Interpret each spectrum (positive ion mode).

MsmsSpectrum(spectrum="F1", prec_mz=594.5092, charge_state="1+", masses=np.array([79.0545, 81.0701, 83.0857, 93.0700, 95.0855, 97.1013, 107.0855, 109.1012, 121.1013, 123.1168, 135.1170, 149.1326, 439.4289, 457.4414]), heights=np.array([20, 98, 31, 31, 100, 29, 27, 59, 58, 26, 60, 25, 27, 45]), ann=["C6H7+", "C6H9+", "C6H11+", "C7H9+", "C7H11+", "C7H13+", "C8H11+", "C8H13+", "C9H13+", "C9H15+", "C10H15+", "C11H17+", "", "C32H57O+"])
ID: Ion C36H68NO5+, likely [M+NH4]+ of C36H64O5; structure open. Retention 664 s.

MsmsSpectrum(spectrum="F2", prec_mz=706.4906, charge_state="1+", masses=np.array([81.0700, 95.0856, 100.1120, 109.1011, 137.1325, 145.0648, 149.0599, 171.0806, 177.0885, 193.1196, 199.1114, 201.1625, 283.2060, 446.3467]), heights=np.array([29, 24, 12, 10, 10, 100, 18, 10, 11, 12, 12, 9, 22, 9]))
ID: Ranked ion formulas (unconfirmed): C40H68NO9+, score 0.34. Low-mass fragments fit 137.1325 C10H17+, 109.1011 C8H13+, 100.1120 C6H14N+, 95.0856 C7H11+, 81.0700 C6H9+. Retention 612 s.

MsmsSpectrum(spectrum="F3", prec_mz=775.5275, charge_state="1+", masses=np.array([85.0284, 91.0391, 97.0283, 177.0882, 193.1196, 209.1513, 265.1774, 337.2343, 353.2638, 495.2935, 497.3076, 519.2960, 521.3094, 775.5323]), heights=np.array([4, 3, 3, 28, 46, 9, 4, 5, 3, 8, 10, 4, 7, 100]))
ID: Low-mass fragments fit 97.0283 C5H5O2+, 91.0391 C3H7O3+, 85.0284 C4H5O2+. Retention 640 s.

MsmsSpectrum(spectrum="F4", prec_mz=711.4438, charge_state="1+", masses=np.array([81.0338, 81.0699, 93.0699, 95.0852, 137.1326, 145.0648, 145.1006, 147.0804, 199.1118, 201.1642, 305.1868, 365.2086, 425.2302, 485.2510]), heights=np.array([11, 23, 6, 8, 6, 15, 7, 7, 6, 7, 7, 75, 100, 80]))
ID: Ranked ion formulas (unconfirmed): C35H68O12P+, score 0.45; C40H64NaO9+, score 0.18. Low-mass fragments fit 145.1006 C11H13+, 137.1326 C10H17+, 95.0852 C7H11+, 93.0699 C7H9+, 81.0699 C6H9+, 81.0338 C5H5O+. Retention 611 s.

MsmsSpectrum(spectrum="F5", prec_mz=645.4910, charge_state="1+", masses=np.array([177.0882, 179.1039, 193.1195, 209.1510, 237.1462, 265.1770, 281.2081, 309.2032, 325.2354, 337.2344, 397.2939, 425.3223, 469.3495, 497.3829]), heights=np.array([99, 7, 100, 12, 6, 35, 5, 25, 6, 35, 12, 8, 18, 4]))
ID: Ranked ion formulas (unconfirmed): C34H70NaO9+, score 0.14. Retention 630 s.

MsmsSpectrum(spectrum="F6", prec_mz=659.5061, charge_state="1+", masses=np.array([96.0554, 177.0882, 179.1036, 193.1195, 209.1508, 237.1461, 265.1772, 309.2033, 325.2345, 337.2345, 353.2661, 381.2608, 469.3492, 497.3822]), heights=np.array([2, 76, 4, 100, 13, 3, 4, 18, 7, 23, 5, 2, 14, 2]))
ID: No annotation. Retention 620 s.

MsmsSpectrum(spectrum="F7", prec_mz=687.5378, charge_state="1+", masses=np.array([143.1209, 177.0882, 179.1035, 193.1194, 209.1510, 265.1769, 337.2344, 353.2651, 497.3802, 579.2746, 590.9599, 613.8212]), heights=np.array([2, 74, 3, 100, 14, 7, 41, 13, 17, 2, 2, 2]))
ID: Ranked ion formulas (unconfirmed): C37H76NaO9+, score 0.25. Retention 655 s.

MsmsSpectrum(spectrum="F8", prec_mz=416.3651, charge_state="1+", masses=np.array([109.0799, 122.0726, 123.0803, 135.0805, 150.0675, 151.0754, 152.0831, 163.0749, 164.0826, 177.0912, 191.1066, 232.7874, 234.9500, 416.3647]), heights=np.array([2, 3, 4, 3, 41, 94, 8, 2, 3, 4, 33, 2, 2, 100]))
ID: Ranked ion formulas (unconfirmed): C24H51NO2P+, score 0.18. Retention 643 s.

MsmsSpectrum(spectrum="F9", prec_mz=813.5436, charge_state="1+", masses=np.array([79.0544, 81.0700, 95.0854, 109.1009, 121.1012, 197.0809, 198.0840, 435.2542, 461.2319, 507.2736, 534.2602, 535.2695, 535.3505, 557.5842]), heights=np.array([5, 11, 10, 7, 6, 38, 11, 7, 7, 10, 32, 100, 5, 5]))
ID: Low-mass fragments fit 121.1012 C9H13+, 109.1009 C8H13+, 95.0854 C7H11+, 81.0700 C6H9+, 79.0544 C6H7+. Retention 666 s.

MsmsSpectrum(spectrum="F10", prec_mz=675.4925, charge_state="1+", masses=np.array([128.0321, 177.0883, 193.1195, 204.1500, 246.7268, 265.1766, 353.9254, 435.2842, 588.4597, 675.4921]), heights=np.array([6, 19, 12, 4, 4, 9, 4, 10, 15, 100]), ann=["C3H7NNaO3+", "C9H14NaO2+", "C10H18NaO2+", "C14H20O+•", "", "", "", "", "", "precursor"])
ID: Ion C37H68N2NaO7+, likely [M+Na]+ of C37H68N2O7; structure open. Likely class: Carboxylic acids and derivatives. This scan alone may not settle the call. Retention 623 s.
Possible structures for C37H68N2O7 [M+Na]+ (probability): CC(C)CCCCCCCC=CCCC(=O)OC(CCCCCCCCCCCC(C)C)CC(=O)NCC(=O)NC(CO)C(=O)O, p=0.39; CCCCCC=CCCCCCCCC(=O)OC(CCCCCCCC)CCCCCCCC(=O)NCC(=O)NC(CO)C(=O)O, p=0.10; not listed, p=0.51

MsmsSpectrum(spectrum="F11", prec_mz=659.5734, charge_state="1+", masses=np.array([95.0855, 115.0866, 141.0658, 265.2514, 361.3206, 375.8360, 379.3322, 397.3442]), heights=np.array([4, 100, 4, 2, 9, 3, 34, 13]), ann=["", "C5H11N2O+", "", "", "C23H41N2O+", "", "C23H43N2O2+", ""])
ID: Ion formula probably C41H75N2O4+. Retention 638 s.

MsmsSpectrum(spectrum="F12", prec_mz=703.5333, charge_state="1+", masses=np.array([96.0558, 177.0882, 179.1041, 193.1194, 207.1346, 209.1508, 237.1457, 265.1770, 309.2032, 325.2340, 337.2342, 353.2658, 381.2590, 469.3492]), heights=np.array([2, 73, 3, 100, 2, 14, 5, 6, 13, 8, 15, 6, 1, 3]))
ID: Ranked ion formulas (unconfirmed): C37H76NaO10+, score 0.23. Retention 611 s.

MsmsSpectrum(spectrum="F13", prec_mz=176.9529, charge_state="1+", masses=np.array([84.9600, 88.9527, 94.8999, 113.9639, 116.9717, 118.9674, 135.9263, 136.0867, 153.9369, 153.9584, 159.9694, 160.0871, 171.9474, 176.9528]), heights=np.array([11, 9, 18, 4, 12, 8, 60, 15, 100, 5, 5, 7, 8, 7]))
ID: Likely inorganic or metal-containing ion. This scan alone may not settle the call. Retention 826 s.

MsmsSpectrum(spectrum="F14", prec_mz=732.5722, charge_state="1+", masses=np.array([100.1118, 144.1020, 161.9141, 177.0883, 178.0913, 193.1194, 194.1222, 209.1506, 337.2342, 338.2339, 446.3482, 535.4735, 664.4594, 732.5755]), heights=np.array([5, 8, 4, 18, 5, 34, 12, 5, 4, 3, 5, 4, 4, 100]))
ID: Low-mass fragments fit 144.1020 C7H14NO2+, 100.1118 C6H14N+. Retention 646 s.

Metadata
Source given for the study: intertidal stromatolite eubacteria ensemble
Acquired on: Q Exactive
Preparation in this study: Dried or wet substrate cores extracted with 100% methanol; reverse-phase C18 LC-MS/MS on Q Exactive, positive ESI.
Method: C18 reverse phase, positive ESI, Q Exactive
Extract: methanol (100%)
Material: stromatolite substrate core
Core depth: top
Study: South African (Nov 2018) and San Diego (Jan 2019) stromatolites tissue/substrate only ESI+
